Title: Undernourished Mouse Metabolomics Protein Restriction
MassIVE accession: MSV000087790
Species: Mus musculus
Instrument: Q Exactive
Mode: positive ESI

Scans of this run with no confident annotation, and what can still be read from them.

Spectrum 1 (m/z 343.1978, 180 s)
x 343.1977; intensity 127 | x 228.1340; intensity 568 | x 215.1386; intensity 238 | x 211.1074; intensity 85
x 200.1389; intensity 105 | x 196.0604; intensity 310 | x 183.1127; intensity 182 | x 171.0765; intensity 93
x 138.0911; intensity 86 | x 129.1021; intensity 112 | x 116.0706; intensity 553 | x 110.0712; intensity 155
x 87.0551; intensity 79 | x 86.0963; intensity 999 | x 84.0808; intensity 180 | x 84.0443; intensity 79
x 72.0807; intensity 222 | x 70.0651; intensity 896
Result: [M+H]+ of C15H26N4O5; a weak lead is Leu-Asn-Pro, CC(C)CC(N)C(=O)NC(CC(N)=O)C(=O)N1CCCC1C(=O)O or something close to it.
Annotated peaks: 343.1977: precursor; 228.1340: C10H18N3O3+; 215.1386: C10H19N2O3+; 211.1074: C10H15N2O3+; 200.1389: C9H18N3O2+; 196.0604: C9H10NO4+; 183.1127: C9H15N2O2+; 171.0765: C7H11N2O3+; 138.0911: C8H12NO+; 129.1021: C6H13N2O+; 116.0706: C5H10NO2+; 110.0712: C5H8N3+; 87.0551: C3H7N2O+; 86.0963: C5H12N+; 84.0808: C5H10N+; 84.0443: C4H6NO+; 72.0807: C4H10N+; 70.0651: C4H8N+
Ranked candidates for C15H26N4O5 [M+H]+: Leu-Asn-Pro, CC(C)CC(N)C(=O)NC(CC(N)=O)C(=O)N1CCCC1C(=O)O 0.38; Ile-Asn-Pro, CCC(C)C(N)C(=O)NC(CC(N)=O)C(=O)N1CCCC1C(=O)O 0.07; other 0.55

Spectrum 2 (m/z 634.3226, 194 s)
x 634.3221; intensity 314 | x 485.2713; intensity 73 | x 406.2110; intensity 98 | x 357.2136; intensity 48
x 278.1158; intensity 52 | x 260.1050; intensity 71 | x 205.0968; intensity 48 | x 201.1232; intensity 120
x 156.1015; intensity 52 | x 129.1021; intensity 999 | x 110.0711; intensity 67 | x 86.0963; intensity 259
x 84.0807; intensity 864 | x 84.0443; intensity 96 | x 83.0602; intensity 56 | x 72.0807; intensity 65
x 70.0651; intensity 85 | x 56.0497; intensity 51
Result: By mass alone: 156.1015 C8H14NO2+, 129.1021 C6H13N2O+, 110.0711 C5H8N3+, 86.0963 C5H12N+, 84.0807 C5H10N+, 84.0443 C4H6NO+, 83.0602 C4H7N2+, 72.0807 C4H10N+, 70.0651 C4H8N+, 56.0497 C3H6N+. Commonly read as 86.0963 (leucine or isoleucine immonium), 84.0807 (lysine or pipecolate immonium), though other structures fit. Candidate ion formulas, none certain: C34H44N5O7+, score 0.12. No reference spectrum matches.

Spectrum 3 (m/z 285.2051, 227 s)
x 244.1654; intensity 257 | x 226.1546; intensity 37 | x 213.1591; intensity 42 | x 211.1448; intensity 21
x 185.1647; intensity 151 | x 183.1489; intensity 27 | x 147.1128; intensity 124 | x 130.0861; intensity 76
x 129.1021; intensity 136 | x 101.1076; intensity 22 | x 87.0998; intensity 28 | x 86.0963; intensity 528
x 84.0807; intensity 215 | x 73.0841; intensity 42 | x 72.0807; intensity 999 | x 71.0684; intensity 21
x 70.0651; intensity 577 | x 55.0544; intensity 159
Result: By mass alone: 86.0963 C5H12N+, 84.0807 C5H10N+, 72.0807 C4H10N+, 70.0651 C4H8N+, 55.0544 C4H7+. Commonly read as 86.0963 (leucine or isoleucine immonium), 84.0807 (lysine or pipecolate immonium), 70.0651 (proline immonium), though other structures fit. No confident formula. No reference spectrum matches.

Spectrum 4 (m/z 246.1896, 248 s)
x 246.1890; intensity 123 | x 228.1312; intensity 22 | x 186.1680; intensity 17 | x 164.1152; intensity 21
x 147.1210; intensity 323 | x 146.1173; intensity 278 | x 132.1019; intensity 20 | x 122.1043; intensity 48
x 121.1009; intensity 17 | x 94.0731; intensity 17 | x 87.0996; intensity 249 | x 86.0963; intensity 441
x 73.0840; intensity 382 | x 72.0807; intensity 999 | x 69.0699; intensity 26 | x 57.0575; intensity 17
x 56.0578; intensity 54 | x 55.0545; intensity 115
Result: Likely formula C12H24N2O3 ([M+H]+, ion C12H25N2O3+). What was isolated is the M+1 isotope of that ion.

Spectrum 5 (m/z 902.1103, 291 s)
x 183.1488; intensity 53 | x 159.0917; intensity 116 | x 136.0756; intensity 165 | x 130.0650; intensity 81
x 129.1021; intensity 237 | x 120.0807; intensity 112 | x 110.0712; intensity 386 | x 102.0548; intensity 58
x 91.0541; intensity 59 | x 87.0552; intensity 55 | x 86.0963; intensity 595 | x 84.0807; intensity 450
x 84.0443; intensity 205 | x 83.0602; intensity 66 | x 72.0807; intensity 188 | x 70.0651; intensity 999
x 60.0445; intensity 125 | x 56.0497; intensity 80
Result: By mass alone: 159.0917 C10H11N2+, 136.0756 C8H10NO+, 130.0650 C9H8N+, 129.1021 C6H13N2O+, 120.0807 C8H10N+, 110.0712 C5H8N3+, 102.0548 C4H8NO2+, 91.0541 C7H7+, 87.0552 C3H7N2O+, 86.0963 C5H12N+, 84.0807 C5H10N+, 84.0443 C4H6NO+, 83.0602 C4H7N2+, 72.0807 C4H10N+, 70.0651 C4H8N+, 60.0445 C2H6NO+, 56.0497 C3H6N+. Commonly read as 136.0756 (tyrosine immonium), 110.0712 (histidine immonium), 86.0963 (leucine or isoleucine immonium), though other structures fit. No confident formula. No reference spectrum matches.

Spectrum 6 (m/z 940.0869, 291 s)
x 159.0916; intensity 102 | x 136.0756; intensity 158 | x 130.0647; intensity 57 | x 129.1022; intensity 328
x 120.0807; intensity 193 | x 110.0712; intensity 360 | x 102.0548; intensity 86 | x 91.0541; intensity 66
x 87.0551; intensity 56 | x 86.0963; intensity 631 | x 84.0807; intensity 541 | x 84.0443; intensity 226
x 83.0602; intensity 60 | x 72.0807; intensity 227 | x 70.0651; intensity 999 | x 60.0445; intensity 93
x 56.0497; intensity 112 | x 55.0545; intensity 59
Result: By mass alone: 159.0916 C10H11N2+, 136.0756 C8H10NO+, 130.0647 C9H8N+, 129.1022 C6H13N2O+, 120.0807 C8H10N+, 110.0712 C5H8N3+, 102.0548 C4H8NO2+, 91.0541 C7H7+, 87.0551 C3H7N2O+, 86.0963 C5H12N+, 84.0807 C5H10N+, 84.0443 C4H6NO+, 83.0602 C4H7N2+, 72.0807 C4H10N+, 70.0651 C4H8N+, 60.0445 C2H6NO+, 56.0497 C3H6N+, 55.0545 C4H7+. Commonly read as 136.0756 (tyrosine immonium), 120.0807 (phenylalanine immonium), 110.0712 (histidine immonium), though other structures fit. No confident formula. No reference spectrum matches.

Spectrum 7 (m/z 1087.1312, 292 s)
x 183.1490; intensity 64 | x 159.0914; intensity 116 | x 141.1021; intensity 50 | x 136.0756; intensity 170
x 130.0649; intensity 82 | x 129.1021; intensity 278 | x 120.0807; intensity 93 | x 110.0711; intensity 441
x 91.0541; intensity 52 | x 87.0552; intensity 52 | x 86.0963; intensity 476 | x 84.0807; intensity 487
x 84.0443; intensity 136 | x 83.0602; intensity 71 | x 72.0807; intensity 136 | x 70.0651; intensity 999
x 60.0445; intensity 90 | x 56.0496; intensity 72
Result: By mass alone: 159.0914 C10H11N2+, 141.1021 C7H13N2O+, 136.0756 C8H10NO+, 130.0649 C9H8N+, 129.1021 C6H13N2O+, 120.0807 C8H10N+, 110.0711 C5H8N3+, 91.0541 C7H7+, 87.0552 C3H7N2O+, 86.0963 C5H12N+, 84.0807 C5H10N+, 84.0443 C4H6NO+, 83.0602 C4H7N2+, 72.0807 C4H10N+, 70.0651 C4H8N+, 60.0445 C2H6NO+, 56.0496 C3H6N+. Commonly read as 136.0756 (tyrosine immonium), 110.0711 (histidine immonium), 86.0963 (leucine or isoleucine immonium), though other structures fit. No confident formula. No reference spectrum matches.

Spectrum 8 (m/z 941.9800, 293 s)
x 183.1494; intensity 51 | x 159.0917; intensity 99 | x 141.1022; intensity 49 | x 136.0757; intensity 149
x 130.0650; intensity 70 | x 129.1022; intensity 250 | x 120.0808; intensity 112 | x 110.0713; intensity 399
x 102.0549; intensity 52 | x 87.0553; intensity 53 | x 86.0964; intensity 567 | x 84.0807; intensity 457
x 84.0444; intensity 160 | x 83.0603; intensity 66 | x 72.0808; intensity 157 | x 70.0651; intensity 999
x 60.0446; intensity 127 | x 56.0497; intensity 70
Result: By mass alone: 159.0917 C10H11N2+, 136.0757 C8H10NO+, 130.0650 C9H8N+, 129.1022 C6H13N2O+, 120.0808 C8H10N+, 110.0713 C5H8N3+, 102.0549 C4H8NO2+, 87.0553 C3H7N2O+, 86.0964 C5H12N+, 84.0807 C5H10N+, 84.0444 C4H6NO+, 83.0603 C4H7N2+, 72.0808 C4H10N+, 70.0651 C4H8N+, 60.0446 C2H6NO+, 56.0497 C3H6N+. Commonly read as 110.0713 (histidine immonium), 86.0964 (leucine or isoleucine immonium), 84.0807 (lysine or pipecolate immonium), though other structures fit. No confident formula. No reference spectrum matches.

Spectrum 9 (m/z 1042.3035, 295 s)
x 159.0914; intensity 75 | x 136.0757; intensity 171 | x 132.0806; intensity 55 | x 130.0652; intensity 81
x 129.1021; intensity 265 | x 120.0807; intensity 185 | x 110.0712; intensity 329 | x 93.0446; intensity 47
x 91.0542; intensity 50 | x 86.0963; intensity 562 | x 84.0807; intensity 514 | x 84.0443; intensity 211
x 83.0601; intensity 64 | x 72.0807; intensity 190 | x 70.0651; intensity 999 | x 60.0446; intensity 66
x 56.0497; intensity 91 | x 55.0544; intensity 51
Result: By mass alone: 159.0914 C10H11N2+, 136.0757 C8H10NO+, 132.0806 C9H10N+, 130.0652 C9H8N+, 129.1021 C6H13N2O+, 120.0807 C8H10N+, 110.0712 C5H8N3+, 91.0542 C7H7+, 86.0963 C5H12N+, 84.0807 C5H10N+, 84.0443 C4H6NO+, 83.0601 C4H7N2+, 72.0807 C4H10N+, 70.0651 C4H8N+, 60.0446 C2H6NO+, 56.0497 C3H6N+, 55.0544 C4H7+. Commonly read as 136.0757 (tyrosine immonium), 120.0807 (phenylalanine immonium), 110.0712 (histidine immonium), though other structures fit. No confident formula. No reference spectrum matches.

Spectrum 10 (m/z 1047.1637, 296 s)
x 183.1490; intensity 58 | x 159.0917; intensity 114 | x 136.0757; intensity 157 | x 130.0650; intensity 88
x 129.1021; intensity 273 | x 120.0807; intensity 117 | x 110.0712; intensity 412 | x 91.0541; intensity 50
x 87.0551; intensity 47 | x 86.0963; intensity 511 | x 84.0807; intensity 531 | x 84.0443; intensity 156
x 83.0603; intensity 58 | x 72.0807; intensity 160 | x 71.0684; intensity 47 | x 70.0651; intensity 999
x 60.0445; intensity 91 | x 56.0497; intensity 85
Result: By mass alone: 159.0917 C10H11N2+, 136.0757 C8H10NO+, 130.0650 C9H8N+, 129.1021 C6H13N2O+, 120.0807 C8H10N+, 110.0712 C5H8N3+, 91.0541 C7H7+, 86.0963 C5H12N+, 84.0807 C5H10N+, 84.0443 C4H6NO+, 83.0603 C4H7N2+, 72.0807 C4H10N+, 70.0651 C4H8N+, 60.0445 C2H6NO+, 56.0497 C3H6N+. Commonly read as 136.0757 (tyrosine immonium), 110.0712 (histidine immonium), 86.0963 (leucine or isoleucine immonium), though other structures fit. No confident formula. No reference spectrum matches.

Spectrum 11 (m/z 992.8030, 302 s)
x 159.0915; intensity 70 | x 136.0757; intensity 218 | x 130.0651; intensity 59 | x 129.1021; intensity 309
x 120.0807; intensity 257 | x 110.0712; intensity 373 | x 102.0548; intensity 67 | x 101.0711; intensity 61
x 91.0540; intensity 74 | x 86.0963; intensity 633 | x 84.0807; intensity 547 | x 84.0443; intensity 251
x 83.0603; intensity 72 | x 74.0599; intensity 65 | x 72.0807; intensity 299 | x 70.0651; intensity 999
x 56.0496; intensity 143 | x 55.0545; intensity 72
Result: By mass alone: 159.0915 C10H11N2+, 136.0757 C8H10NO+, 130.0651 C9H8N+, 129.1021 C6H13N2O+, 120.0807 C8H10N+, 110.0712 C5H8N3+, 102.0548 C4H8NO2+, 101.0711 C4H9N2O+, 91.0540 C7H7+, 86.0963 C5H12N+, 84.0807 C5H10N+, 84.0443 C4H6NO+, 83.0603 C4H7N2+, 74.0599 C3H8NO+, 72.0807 C4H10N+, 70.0651 C4H8N+, 56.0496 C3H6N+, 55.0545 C4H7+. Commonly read as 136.0757 (tyrosine immonium), 120.0807 (phenylalanine immonium), 110.0712 (histidine immonium), though other structures fit. No confident formula. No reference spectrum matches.

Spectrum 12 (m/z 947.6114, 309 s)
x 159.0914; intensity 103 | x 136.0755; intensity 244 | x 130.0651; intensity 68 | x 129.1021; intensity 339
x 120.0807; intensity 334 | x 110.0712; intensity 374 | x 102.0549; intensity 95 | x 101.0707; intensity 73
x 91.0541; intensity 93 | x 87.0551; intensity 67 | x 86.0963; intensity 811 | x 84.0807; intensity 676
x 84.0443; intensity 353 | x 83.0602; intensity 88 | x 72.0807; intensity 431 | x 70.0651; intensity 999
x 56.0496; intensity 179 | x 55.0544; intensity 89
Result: By mass alone: 159.0914 C10H11N2+, 136.0755 C8H10NO+, 130.0651 C9H8N+, 129.1021 C6H13N2O+, 120.0807 C8H10N+, 110.0712 C5H8N3+, 102.0549 C4H8NO2+, 101.0707 C4H9N2O+, 91.0541 C7H7+, 87.0551 C3H7N2O+, 86.0963 C5H12N+, 84.0807 C5H10N+, 84.0443 C4H6NO+, 83.0602 C4H7N2+, 72.0807 C4H10N+, 70.0651 C4H8N+, 56.0496 C3H6N+, 55.0544 C4H7+. Commonly read as 136.0755 (tyrosine immonium), 120.0807 (phenylalanine immonium), 110.0712 (histidine immonium), though other structures fit. No confident formula. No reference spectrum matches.

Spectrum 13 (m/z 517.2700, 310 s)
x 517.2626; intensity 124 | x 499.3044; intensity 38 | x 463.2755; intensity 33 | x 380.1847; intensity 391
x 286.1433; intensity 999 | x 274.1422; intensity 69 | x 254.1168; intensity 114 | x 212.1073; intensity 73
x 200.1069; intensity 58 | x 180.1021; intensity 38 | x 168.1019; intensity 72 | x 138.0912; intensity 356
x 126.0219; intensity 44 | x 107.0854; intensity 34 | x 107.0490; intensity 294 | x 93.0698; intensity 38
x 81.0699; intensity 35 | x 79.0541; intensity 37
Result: Best ion formula, uncertain: C31H37N2O5+.
Annotated peaks: 380.1847: C23H26NO4+; 286.1433: C17H20NO3+; 254.1168: C16H16NO2+; 212.1073: C14H14NO+; 200.1069: C13H14NO+; 168.1019: C9H14NO2+; 138.0912: C8H12NO+; 107.0490: C7H7O+

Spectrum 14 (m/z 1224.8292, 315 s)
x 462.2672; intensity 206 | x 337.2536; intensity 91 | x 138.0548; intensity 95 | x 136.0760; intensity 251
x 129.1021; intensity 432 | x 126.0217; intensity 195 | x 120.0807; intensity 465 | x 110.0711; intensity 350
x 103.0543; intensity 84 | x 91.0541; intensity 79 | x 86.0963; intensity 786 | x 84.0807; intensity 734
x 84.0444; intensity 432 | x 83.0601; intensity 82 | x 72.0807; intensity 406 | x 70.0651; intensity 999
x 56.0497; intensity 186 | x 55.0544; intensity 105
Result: Best ion formula, uncertain: C62H111N11NaO12+. Likely class: Peptidomimetics.
Annotated peaks: 138.0548: C7H8NO2+; 136.0760: C8H10NO+; 129.1021: C6H13N2O+; 120.0807: C8H10N+; 110.0711: C5H8N3+; 103.0543: C8H7+; 91.0541: C7H7+; 86.0963: C5H12N+; 84.0807: C5H10N+; 84.0444: C4H6NO+; 83.0601: C4H7N2+; 72.0807: C4H10N+; 70.0651: C4H8N+; 56.0497: C3H6N+; 55.0544: C4H7+

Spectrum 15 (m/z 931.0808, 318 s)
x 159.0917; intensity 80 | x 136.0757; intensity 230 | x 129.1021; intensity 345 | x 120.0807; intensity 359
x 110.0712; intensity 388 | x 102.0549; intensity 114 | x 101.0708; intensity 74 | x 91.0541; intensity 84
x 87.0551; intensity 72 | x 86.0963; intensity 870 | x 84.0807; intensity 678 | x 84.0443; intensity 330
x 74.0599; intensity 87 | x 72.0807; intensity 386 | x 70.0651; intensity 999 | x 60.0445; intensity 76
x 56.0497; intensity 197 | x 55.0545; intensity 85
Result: By mass alone: 159.0917 C10H11N2+, 136.0757 C8H10NO+, 129.1021 C6H13N2O+, 120.0807 C8H10N+, 110.0712 C5H8N3+, 102.0549 C4H8NO2+, 101.0708 C4H9N2O+, 91.0541 C7H7+, 87.0551 C3H7N2O+, 86.0963 C5H12N+, 84.0807 C5H10N+, 84.0443 C4H6NO+, 74.0599 C3H8NO+, 72.0807 C4H10N+, 70.0651 C4H8N+, 60.0445 C2H6NO+, 56.0497 C3H6N+, 55.0545 C4H7+. Commonly read as 136.0757 (tyrosine immonium), 120.0807 (phenylalanine immonium), 110.0712 (histidine immonium), though other structures fit. No confident formula. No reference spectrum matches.

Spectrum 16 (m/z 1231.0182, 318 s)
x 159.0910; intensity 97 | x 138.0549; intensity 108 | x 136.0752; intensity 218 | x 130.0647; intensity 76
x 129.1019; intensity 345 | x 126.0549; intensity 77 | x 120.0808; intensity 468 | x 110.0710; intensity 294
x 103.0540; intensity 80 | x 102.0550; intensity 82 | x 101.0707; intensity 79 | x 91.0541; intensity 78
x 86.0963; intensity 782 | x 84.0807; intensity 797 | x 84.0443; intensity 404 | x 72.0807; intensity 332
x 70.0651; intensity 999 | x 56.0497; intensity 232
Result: By mass alone: 159.0910 C10H11N2+, 138.0549 C7H8NO2+, 130.0647 C9H8N+, 129.1019 C6H13N2O+, 126.0549 C6H8NO2+, 120.0808 C8H10N+, 110.0710 C5H8N3+, 103.0540 C8H7+, 102.0550 C4H8NO2+, 101.0707 C4H9N2O+, 91.0541 C7H7+, 86.0963 C5H12N+, 84.0807 C5H10N+, 84.0443 C4H6NO+, 72.0807 C4H10N+, 70.0651 C4H8N+, 56.0497 C3H6N+. Commonly read as 120.0808 (phenylalanine immonium), 110.0710 (histidine immonium), 86.0963 (leucine or isoleucine immonium), though other structures fit. No confident formula. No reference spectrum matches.

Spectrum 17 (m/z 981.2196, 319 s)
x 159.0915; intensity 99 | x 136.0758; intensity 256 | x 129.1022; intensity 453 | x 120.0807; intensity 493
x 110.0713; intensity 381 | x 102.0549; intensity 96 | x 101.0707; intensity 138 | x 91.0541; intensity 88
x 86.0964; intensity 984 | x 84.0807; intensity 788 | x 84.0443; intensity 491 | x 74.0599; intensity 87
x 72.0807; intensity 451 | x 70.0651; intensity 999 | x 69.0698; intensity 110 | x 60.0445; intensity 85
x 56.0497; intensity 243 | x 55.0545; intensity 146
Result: By mass alone: 159.0915 C10H11N2+, 136.0758 C8H10NO+, 129.1022 C6H13N2O+, 120.0807 C8H10N+, 110.0713 C5H8N3+, 102.0549 C4H8NO2+, 101.0707 C4H9N2O+, 91.0541 C7H7+, 86.0964 C5H12N+, 84.0807 C5H10N+, 84.0443 C4H6NO+, 74.0599 C3H8NO+, 72.0807 C4H10N+, 70.0651 C4H8N+, 69.0698 C5H9+, 60.0445 C2H6NO+, 56.0497 C3H6N+, 55.0545 C4H7+. Commonly read as 136.0758 (tyrosine immonium), 120.0807 (phenylalanine immonium), 110.0713 (histidine immonium), though other structures fit. No confident formula. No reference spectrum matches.

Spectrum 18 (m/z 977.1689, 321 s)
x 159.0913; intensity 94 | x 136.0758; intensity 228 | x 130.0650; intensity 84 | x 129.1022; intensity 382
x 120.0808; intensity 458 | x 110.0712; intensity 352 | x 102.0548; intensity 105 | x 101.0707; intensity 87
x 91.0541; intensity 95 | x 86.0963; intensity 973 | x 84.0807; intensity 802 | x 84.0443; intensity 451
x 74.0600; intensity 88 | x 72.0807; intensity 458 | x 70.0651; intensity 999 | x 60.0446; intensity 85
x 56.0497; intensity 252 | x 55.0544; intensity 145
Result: By mass alone: 159.0913 C10H11N2+, 136.0758 C8H10NO+, 130.0650 C9H8N+, 129.1022 C6H13N2O+, 120.0808 C8H10N+, 110.0712 C5H8N3+, 102.0548 C4H8NO2+, 101.0707 C4H9N2O+, 91.0541 C7H7+, 86.0963 C5H12N+, 84.0807 C5H10N+, 84.0443 C4H6NO+, 74.0600 C3H8NO+, 72.0807 C4H10N+, 70.0651 C4H8N+, 60.0446 C2H6NO+, 56.0497 C3H6N+, 55.0544 C4H7+. Commonly read as 136.0758 (tyrosine immonium), 120.0808 (phenylalanine immonium), 110.0712 (histidine immonium), though other structures fit. No confident formula. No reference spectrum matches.

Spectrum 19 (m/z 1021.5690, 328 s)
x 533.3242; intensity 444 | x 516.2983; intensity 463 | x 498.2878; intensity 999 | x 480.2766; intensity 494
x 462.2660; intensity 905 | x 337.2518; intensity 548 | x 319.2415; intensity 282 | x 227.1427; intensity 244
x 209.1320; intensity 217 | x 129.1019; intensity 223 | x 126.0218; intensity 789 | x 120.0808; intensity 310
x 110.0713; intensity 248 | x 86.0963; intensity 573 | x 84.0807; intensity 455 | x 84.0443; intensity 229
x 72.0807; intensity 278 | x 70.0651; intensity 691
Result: By mass alone: 129.1019 C6H13N2O+, 120.0808 C8H10N+, 110.0713 C5H8N3+, 86.0963 C5H12N+, 84.0807 C5H10N+, 84.0443 C4H6NO+, 72.0807 C4H10N+, 70.0651 C4H8N+. Commonly read as 120.0808 (phenylalanine immonium), 110.0713 (histidine immonium), 86.0963 (leucine or isoleucine immonium), though other structures fit. No confident formula. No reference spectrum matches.

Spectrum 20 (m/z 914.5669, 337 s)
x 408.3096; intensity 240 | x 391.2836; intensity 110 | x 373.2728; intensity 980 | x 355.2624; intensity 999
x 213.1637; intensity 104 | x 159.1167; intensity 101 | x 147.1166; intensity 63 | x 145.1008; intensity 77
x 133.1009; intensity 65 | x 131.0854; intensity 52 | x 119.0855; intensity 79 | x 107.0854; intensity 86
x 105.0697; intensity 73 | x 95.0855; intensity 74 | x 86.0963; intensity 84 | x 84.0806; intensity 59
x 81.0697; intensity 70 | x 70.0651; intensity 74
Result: By mass alone: 159.1167 C12H15+, 147.1166 C11H15+, 145.1008 C11H13+, 133.1009 C10H13+, 131.0854 C10H11+, 119.0855 C9H11+, 107.0854 C8H11+, 105.0697 C8H9+, 95.0855 C7H11+, 86.0963 C5H12N+, 84.0806 C5H10N+, 81.0697 C6H9+, 70.0651 C4H8N+. No confident formula. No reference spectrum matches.

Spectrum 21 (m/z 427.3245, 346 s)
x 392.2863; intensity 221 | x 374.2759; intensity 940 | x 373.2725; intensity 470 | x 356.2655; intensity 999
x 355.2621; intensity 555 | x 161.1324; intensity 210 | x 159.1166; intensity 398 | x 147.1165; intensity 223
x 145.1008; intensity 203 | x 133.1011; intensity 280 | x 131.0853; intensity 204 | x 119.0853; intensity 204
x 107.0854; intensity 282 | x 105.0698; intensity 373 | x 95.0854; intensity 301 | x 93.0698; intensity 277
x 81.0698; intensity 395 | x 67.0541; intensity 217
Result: Ion formula C24H44NO5+; adduct and structure open. Likely class: Steroids and steroid derivatives. What was isolated is the M+1 isotope of that ion.

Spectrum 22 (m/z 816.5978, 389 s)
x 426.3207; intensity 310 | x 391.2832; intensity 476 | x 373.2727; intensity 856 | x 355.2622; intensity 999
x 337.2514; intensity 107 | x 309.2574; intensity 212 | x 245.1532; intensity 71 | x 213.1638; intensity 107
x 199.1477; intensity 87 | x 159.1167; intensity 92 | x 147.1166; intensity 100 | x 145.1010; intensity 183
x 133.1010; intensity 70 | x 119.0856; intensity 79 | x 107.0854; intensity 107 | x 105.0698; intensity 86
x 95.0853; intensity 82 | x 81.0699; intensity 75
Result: Best ion formula, uncertain: C48H82NO9+. This ion alone may not settle the call.
Annotated peaks: 426.3207: C24H44NO5+; 391.2832: C24H39O4+; 373.2727: C24H37O3+; 355.2622: C24H35O2+; 337.2514: C24H33O+; 309.2574: C23H33+; 245.1532: C16H21O2+; 213.1638: C16H21+; 199.1477: C15H19+; 159.1167: C12H15+; 147.1166: C11H15+; 145.1010: C11H13+; 133.1010: C10H13+; 119.0856: C9H11+; 107.0854: C8H11+; 105.0698: C8H9+; 95.0853: C7H11+; 81.0699: C6H9+

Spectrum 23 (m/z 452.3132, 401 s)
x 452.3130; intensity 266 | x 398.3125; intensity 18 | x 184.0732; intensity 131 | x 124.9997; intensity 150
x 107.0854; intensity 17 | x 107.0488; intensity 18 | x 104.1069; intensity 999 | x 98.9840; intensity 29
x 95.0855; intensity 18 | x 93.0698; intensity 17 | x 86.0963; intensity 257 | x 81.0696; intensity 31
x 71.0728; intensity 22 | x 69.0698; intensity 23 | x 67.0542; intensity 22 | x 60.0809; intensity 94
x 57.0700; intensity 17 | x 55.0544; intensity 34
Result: Likely formula C22H46NO6P ([M+H]+, ion C22H47NO6P+).
Annotated peaks: 452.3130: precursor; 184.0732: C5H15NO4P+; 124.9997: C2H6O4P+; 104.1069: C5H14NO+; 86.0963: C5H12N+; 60.0809: C3H10N+

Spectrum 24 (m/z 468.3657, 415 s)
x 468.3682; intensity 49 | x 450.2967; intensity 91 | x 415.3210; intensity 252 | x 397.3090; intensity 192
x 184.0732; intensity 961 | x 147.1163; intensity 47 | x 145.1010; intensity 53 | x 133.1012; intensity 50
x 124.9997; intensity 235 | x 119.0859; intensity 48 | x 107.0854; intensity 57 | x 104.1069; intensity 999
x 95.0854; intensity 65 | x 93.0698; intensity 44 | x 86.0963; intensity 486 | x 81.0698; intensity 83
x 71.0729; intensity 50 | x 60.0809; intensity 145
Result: By mass alone: 145.1010 C11H13+, 107.0854 C8H11+, 104.1069 C5H14NO+, 95.0854 C7H11+, 86.0963 C5H12N+, 81.0698 C6H9+, 60.0809 C3H10N+. Commonly read as 104.1069 (choline), though other structures fit. No confident formula. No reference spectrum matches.

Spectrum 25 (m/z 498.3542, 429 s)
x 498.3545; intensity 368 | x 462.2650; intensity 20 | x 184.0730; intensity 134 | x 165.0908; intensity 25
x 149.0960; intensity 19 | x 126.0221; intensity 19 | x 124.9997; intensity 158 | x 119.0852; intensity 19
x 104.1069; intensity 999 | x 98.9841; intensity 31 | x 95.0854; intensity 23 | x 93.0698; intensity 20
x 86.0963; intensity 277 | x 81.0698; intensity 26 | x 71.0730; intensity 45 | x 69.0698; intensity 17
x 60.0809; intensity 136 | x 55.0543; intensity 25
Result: Likely formula C24H52NO7P ([M+H]+, ion C24H53NO7P+).
Annotated peaks: 498.3545: precursor; 184.0730: C5H15NO4P+; 124.9997: C2H6O4P+; 104.1069: C5H14NO+; 86.0963: C5H12N+; 60.0809: C3H10N+
Ranked candidates for C24H52NO7P [M+H]+: 1-O-(1-hydroxyhexadecyl)-glycero-3-phosphocholine, CCCCCCCCCCCCCCCC(O)OCC(O)COP(=O)([O-])OCC[N+](C)(C)C 0.30; CCCCCCCCCCCCCCC(O)COCC(O)COP(=O)([O-])OCC[N+](C)(C)C (in silico) 0.03; other 0.67
